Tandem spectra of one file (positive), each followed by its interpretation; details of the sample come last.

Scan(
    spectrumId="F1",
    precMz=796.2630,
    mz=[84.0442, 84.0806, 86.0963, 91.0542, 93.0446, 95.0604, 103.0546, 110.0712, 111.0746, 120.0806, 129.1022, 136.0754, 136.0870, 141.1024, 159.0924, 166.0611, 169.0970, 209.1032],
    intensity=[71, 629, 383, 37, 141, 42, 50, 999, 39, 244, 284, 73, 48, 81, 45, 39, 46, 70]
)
Low-mass fragments fit 141.1024 C7H13N2O+, 136.0754 C8H10NO+, 129.1022 C6H13N2O+, 120.0806 C8H10N+, 110.0712 C5H8N3+, 93.0446 C5H5N2+, 86.0963 C5H12N+, 84.0806 C5H10N+, 84.0442 C4H6NO+. Possible markers: 120.0806 (phenylalanine immonium), 110.0712 (histidine immonium), 86.0963 (leucine or isoleucine immonium). Formula: undetermined. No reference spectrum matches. The spectrum may be mixed. RT = 953 s Energy setting: 50.

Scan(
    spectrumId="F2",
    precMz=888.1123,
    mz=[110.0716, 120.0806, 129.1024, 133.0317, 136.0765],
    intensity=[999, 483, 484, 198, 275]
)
Low-mass fragments fit 129.1024 C6H13N2O+, 120.0806 C8H10N+, 110.0716 C5H8N3+. Possible markers: 120.0806 (phenylalanine immonium), 110.0716 (histidine immonium). Formula: undetermined. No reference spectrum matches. The spectrum may be mixed. RT = 954 s Energy setting: 50.

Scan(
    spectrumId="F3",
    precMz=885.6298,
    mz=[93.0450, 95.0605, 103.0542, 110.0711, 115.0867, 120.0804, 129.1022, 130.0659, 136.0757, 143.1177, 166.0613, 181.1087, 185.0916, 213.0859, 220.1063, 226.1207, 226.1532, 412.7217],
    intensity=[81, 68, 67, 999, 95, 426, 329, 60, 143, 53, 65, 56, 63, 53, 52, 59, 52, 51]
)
Low-mass fragments fit 143.1177 C7H15N2O+, 136.0757 C8H10NO+, 129.1022 C6H13N2O+, 120.0804 C8H10N+, 115.0867 C5H11N2O+, 110.0711 C5H8N3+, 103.0542 C8H7+, 95.0605 C5H7N2+, 93.0450 C5H5N2+. Possible markers: 120.0804 (phenylalanine immonium), 110.0711 (histidine immonium). Formula: undetermined. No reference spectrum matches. The spectrum may be mixed. RT = 954 s Energy setting: 50.

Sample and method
Instrument: Thermo Orbitrap Exploris 240
Sample: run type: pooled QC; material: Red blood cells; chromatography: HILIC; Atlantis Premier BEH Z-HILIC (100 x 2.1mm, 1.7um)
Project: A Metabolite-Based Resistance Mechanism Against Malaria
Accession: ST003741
